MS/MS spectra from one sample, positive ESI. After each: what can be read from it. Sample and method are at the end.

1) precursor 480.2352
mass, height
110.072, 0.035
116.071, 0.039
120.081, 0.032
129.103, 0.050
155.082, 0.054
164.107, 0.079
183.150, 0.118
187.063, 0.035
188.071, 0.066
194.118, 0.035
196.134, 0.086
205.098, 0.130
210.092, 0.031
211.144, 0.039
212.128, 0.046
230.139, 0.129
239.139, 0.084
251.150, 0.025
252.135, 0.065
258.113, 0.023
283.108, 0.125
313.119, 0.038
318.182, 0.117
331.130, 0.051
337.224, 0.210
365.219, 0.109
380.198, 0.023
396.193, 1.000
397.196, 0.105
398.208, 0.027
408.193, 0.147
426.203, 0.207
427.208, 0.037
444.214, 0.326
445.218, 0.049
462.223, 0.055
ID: Losses from the precursor: 2 H2O to 444.214, 3 H2O to 426.203, C6H10O5 to 318.182. Fragments with one fitting formula: 164.107 C10H14NO+, 155.082 C7H11N2O2+, 129.103 C6H13N2O+. Formula candidates: C23H34N3O8+ 0.27. Observed at 147 s.

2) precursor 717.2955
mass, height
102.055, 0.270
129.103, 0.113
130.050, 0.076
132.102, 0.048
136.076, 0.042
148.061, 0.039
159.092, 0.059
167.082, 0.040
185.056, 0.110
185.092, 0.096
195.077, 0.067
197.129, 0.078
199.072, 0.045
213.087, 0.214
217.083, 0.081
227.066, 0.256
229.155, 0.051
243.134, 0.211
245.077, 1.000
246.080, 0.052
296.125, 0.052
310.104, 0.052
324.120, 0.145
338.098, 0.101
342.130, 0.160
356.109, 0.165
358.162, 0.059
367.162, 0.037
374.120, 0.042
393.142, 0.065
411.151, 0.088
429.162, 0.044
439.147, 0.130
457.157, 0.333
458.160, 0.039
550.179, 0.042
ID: Ion C29H45N6O15+, likely [M+H]+ of C29H44N6O15; structure open. Observed at 148 s.
Annotated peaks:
- 102.055 C4H8NO2+
- 129.103 C6H13N2O+
- 130.050 C5H8NO3+
- 132.102 C6H14NO2+
- 136.076 C8H10NO+
- 159.092 C10H11N2+
- 167.082 C8H11N2O2+
- 185.092 C8H13N2O3+
- 195.077 C9H11N2O3+
- 197.129 C10H17N2O2+
- 229.155 C11H21N2O3+
- 296.125 C13H18N3O5+
- 310.104 C13H16N3O6+
- 324.120 C14H18N3O6+
- 338.098 C14H16N3O7+
- 342.130 C14H20N3O7+
- 356.109 C14H18N3O8+
- 358.162 C15H24N3O7+
- 374.120 C14H20N3O9+
- 393.142 C17H21N4O7+
- 550.179 C22H32NO15+

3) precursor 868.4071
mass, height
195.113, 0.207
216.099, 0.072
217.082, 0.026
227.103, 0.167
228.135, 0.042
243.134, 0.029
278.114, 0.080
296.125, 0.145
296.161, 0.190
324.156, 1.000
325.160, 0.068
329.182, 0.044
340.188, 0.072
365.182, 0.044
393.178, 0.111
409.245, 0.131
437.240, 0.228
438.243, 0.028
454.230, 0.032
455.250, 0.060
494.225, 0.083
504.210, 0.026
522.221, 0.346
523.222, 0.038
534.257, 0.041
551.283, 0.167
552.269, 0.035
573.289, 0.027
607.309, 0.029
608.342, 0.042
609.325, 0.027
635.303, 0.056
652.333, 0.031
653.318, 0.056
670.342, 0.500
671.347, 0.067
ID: Best ion formula, uncertain: C37H58N9O15+. This scan alone may not settle the call. Observed at 149 s.
Annotated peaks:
- 195.113 C10H15N2O2+
- 228.135 C10H18N3O3+

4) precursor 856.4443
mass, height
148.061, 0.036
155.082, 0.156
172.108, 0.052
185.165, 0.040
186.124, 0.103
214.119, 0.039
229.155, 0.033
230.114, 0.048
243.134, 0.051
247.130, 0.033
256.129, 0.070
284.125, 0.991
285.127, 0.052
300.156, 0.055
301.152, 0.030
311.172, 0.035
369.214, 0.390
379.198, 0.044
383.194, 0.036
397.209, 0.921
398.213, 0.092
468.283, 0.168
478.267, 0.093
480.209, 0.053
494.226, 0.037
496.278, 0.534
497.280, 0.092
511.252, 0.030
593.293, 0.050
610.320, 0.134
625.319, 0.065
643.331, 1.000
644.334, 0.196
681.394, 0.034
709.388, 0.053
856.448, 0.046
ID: Ion C37H62N9O14+, likely [M+H]+ of C37H61N9O14; structure open. Likely class: Carboxylic acids and derivatives. Observed at 152 s.
Annotated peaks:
- 155.082 C7H11N2O2+
- 172.108 C7H14N3O2+
- 185.165 C10H21N2O+
- 186.124 C8H16N3O2+
- 856.448 precursor
Chance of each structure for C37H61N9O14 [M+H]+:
- CCC(C)C(NC(=O)C(CCC(=O)O)NC(=O)CNC(=O)C1CCCN1C(=O)C(NC(=O)C(N)CC(N)=O)C(C)C)C(=O)NC(C(=O)NC(CCC(=O)O)C(=O)O)C(C)C (in silico): 0.07
- CC(C)CC(NC(=O)C(CCC(=O)O)NC(=O)CNC(=O)C1CCCN1C(=O)C(NC(=O)C(N)CC(N)=O)C(C)C)C(=O)NC(C(=O)NC(CCC(=O)O)C(=O)O)C(C)C (in silico): 0.04
- other: 0.89

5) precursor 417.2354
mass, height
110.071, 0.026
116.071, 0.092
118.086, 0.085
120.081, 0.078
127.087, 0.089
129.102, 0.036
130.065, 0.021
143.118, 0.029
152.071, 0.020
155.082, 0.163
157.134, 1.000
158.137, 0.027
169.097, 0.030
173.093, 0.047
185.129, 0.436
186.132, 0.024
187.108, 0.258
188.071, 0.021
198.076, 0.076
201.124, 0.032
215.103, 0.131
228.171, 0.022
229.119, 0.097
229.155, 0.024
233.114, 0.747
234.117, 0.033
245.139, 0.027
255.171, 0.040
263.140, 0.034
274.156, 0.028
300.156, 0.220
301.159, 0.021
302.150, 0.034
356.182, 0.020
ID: Best ion formula, uncertain: C18H33N4O7+. Observed at 153 s.
Annotated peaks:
- 116.071 C5H10NO2+
- 118.086 C5H12NO2+
- 120.081 C8H10N+
- 127.087 C6H11N2O+
- 155.082 C7H11N2O2+
- 157.134 C8H17N2O+
- 173.093 C7H13N2O3+
- 185.129 C9H17N2O2+
- 187.108 C8H15N2O3+
- 198.076 C9H12NO4+
- 215.103 C9H15N2O4+
- 229.119 C10H17N2O4+
- 233.114 C9H17N2O5+
- 255.171 C13H23N2O3+
- 300.156 C13H22N3O5+
Chance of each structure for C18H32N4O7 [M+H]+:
- CCC(C)C(NC(=O)C(C)N)C(=O)NC(CC(=O)O)C(=O)NC(C(=O)O)C(C)C (in silico): 0.05
- CCC(N)C(=O)NC(C(=O)NC(CC(=O)O)C(=O)NC(C(=O)O)C(C)C)C(C)C (in silico): 0.03
- CC(C)CC(NC(=O)C(C)N)C(=O)NC(CC(=O)O)C(=O)NC(C(=O)O)C(C)C (in silico): 0.03
- other: 0.89

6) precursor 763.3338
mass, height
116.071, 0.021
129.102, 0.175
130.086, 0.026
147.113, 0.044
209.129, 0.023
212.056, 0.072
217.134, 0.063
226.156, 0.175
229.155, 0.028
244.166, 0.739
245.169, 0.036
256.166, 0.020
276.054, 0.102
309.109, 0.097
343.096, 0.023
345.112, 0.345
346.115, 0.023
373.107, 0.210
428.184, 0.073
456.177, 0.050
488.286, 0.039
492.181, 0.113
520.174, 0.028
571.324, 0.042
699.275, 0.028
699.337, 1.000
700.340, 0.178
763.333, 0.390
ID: Best ion formula, uncertain: C35H51N6O11S+. Observed at 156 s.
Annotated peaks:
- 129.102 C6H13N2O+
- 147.113 C6H15N2O2+
- 217.134 C13H17N2O+
- 226.156 C11H20N3O2+
- 244.166 C11H22N3O3+
- 492.181 C23H30N3O7S+
- 763.333 precursor

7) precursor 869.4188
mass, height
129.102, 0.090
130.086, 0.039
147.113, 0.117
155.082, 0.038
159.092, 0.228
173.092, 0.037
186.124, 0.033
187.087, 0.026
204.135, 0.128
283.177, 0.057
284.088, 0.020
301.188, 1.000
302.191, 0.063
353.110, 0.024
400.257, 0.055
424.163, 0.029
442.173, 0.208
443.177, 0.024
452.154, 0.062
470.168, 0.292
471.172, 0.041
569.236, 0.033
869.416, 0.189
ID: Best ion formula, uncertain: C40H57N10O12+. Observed at 159 s.
Annotated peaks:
- 129.102 C6H13N2O+
- 147.113 C6H15N2O2+
- 159.092 C10H11N2+
- 204.135 C8H18N3O3+
- 283.177 C13H23N4O3+
- 869.416 precursor
Chance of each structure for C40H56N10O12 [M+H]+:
- CC(C)C(NC(=O)C(Cc1c[nH]c2ccccc12)NC(=O)CNC(=O)C(CC(=O)O)NC(=O)C1CCC(=O)N1)C(=O)N1CCCC1C(=O)NCC(=O)NC(CCCCN)C(=O)O (in silico): 0.13
- other: 0.87

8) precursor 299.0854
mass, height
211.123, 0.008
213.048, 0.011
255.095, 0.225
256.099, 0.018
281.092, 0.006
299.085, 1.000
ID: Losses from the precursor: CO2 to 255.095. Formula candidates: C16H15N2O2S+ 0.26; C10H16N2NaO7+ 0.13. Observed at 162 s.

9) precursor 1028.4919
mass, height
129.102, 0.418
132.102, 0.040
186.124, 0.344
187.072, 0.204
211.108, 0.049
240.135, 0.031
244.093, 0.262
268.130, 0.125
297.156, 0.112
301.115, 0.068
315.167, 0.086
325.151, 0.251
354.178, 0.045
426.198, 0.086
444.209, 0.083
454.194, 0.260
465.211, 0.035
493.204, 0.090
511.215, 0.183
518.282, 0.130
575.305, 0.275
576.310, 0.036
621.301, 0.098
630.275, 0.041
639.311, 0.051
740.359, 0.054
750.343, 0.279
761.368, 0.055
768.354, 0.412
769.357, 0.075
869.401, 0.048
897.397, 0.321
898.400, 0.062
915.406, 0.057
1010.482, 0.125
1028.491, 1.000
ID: Losses from the precursor: H2O to 1010.482. Fragments with one fitting formula: 132.102 C6H14NO2+, 129.102 C6H13N2O+. Observed at 162 s.

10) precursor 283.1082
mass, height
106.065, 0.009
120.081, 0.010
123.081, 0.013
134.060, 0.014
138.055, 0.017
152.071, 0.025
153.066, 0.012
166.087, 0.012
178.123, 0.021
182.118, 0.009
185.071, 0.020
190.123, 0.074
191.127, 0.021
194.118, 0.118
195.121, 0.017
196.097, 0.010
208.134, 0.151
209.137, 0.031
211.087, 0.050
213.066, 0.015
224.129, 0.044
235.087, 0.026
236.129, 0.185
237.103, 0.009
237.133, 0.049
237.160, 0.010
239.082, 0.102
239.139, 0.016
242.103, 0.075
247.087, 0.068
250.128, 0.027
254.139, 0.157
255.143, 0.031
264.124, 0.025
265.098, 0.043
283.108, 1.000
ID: Ion C16H15N2O3+, likely [M+H]+ of C16H14N2O3; structure open. Observed at 163 s.

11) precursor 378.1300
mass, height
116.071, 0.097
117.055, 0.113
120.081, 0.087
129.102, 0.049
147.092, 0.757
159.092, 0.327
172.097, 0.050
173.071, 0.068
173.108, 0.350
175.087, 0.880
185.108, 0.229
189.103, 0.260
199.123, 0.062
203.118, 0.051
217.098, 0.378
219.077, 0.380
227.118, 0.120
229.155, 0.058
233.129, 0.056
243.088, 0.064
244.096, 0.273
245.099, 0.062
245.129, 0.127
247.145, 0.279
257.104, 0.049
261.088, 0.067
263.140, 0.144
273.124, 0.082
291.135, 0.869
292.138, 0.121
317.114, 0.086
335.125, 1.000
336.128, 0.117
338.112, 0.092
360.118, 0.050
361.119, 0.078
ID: Best ion formula, uncertain: C17H20N3O7+. Another ion of the same compound would help confirm this. Observed at 164 s.
Annotated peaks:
- 116.071 C5H10NO2+
- 117.055 C5H9O3+
- 120.081 C8H10N+
- 129.102 C6H13N2O+
- 147.092 C9H11N2+
- 159.092 C10H11N2+
- 172.097 C8H14NO3+
- 173.071 C10H9N2O+
- 173.108 C11H13N2+
- 175.087 C10H11N2O+
- 185.108 C12H13N2+
- 189.103 C11H13N2O+
- 199.123 C13H15N2+
- 203.118 C12H15N2O+
- 217.098 C12H13N2O2+
- 219.077 C11H11N2O3+
- 227.118 C14H15N2O+
- 233.129 C13H17N2O2+
- 244.096 C14H14NO3+
- 245.129 C14H17N2O2+
- 247.145 C14H19N2O2+
- 261.088 C13H13N2O4+
- 263.140 C14H19N2O3+
- 273.124 C15H17N2O3+
- 291.135 C15H19N2O4+ (loss of C2HNO3)
- 317.114 C16H17N2O5+ (loss of CH3NO2)
- 335.125 C16H19N2O6+ (loss of HNCO)
- 360.118 C17H18N3O6+ (loss of H2O)

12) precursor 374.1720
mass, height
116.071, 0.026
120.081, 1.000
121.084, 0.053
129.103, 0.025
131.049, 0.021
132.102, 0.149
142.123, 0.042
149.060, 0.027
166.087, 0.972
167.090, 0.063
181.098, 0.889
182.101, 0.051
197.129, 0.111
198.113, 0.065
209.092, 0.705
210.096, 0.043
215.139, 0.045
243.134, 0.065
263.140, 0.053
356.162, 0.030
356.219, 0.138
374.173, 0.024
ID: Ion C19H24N3O5+, likely [M+H]+ of C19H23N3O5; structure open. Observed at 166 s.
Annotated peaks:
- 120.081 C8H10N+
- 132.102 C6H14NO2+
- 142.123 C8H16NO+
- 166.087 C9H12NO2+
- 181.098 C9H13N2O2+
- 197.129 C10H17N2O2+
- 198.113 C10H16NO3+
- 209.092 C10H13N2O3+
- 215.139 C10H19N2O3+
- 243.134 C11H19N2O4+
- 263.140 C14H19N2O3+
- 374.173 precursor
Chance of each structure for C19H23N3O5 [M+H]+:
- O=C1CCC(C(=O)N2CCCC2C(=O)NC(Cc2ccccc2)C(=O)O)N1 (in silico): 0.12
- O=C1CCC(C(=O)NC(Cc2ccccc2)C(=O)N2CCCC2C(=O)O)N1: 0.05
- other: 0.83

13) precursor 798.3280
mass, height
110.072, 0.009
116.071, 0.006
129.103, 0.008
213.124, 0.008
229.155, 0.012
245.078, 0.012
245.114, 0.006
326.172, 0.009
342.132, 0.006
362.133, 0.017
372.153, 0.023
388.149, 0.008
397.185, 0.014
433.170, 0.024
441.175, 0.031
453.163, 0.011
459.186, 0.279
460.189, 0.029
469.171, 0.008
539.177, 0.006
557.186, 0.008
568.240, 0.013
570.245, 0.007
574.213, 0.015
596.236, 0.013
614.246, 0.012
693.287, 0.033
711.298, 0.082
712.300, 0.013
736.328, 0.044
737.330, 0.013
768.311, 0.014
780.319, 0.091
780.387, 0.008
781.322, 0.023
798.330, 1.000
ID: Best ion formula, uncertain: C35H49N7NaO13+. Another ion of the same compound would help confirm this. Observed at 169 s.
Annotated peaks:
- 736.328 C34H47N7NaO10+ (loss of CH2O3)
- 780.319 C35H47N7NaO12+ (loss of H2O)
- 798.330 precursor

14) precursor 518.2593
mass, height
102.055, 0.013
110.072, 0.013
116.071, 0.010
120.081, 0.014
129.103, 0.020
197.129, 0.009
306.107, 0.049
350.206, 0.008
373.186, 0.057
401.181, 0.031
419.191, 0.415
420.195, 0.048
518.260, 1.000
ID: Ion C23H37N5NaO7+, likely [M+Na]+ of C23H37N5O7; structure open. Likely class: Polypeptides. Observed at 169 s.
Annotated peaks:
- 129.103 C6H13N2O+
- 306.107 C12H17N3NaO5+
- 518.260 precursor
Chance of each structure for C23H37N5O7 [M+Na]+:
- CC(C)CC(NC(=O)C1CCCN1C(=O)CNC(=O)C1CCC(=O)N1)C(=O)NC(C(=O)O)C(C)C (in silico): 0.06
- CCC(C)C(NC(=O)C1CCCN1C(=O)CNC(=O)C1CCC(=O)N1)C(=O)NC(C(=O)O)C(C)C (in silico): 0.06
- other: 0.88

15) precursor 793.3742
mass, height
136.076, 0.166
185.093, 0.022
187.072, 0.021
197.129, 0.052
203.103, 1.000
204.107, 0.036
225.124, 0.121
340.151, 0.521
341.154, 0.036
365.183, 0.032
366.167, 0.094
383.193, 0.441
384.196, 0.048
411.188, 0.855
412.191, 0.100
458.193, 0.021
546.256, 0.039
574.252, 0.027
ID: Ion C35H53N8O13+, likely [M+NH4]+ of C35H49N7O13; structure open. Observed at 170 s.
Annotated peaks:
- 136.076 C8H10NO+
- 197.129 C10H17N2O2+
- 225.124 C11H17N2O3+

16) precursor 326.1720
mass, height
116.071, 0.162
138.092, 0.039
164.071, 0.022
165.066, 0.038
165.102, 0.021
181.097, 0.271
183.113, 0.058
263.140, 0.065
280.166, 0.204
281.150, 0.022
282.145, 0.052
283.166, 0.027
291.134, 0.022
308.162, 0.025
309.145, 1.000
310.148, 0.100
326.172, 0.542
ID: Ion C15H24N3O5+, likely [M+H]+ of C15H23N3O5; structure open. Observed at 173 s.
Annotated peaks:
- 116.071 C5H10NO2+
- 181.097 C9H13N2O2+
- 183.113 C9H15N2O2+
- 263.140 C14H19N2O3+ (loss of CH5NO2)
- 280.166 C14H22N3O3+ (loss of CH2O2)
- 282.145 C13H20N3O4+ (loss of C2H4O)
- 309.145 C15H21N2O5+ (loss of NH3)
- 326.172 precursor

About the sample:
Organism or sample type: Streptomyces sp.
Instrument: Q Exactive
Study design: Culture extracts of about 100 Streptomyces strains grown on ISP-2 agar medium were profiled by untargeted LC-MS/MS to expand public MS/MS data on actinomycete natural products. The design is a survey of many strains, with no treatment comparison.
This injection: method: C18 reversed phase, positive mode DDA, Q Exactive; time: 14 days; material: culture extract; extract: methanol; medium: ISP-2 agar
Data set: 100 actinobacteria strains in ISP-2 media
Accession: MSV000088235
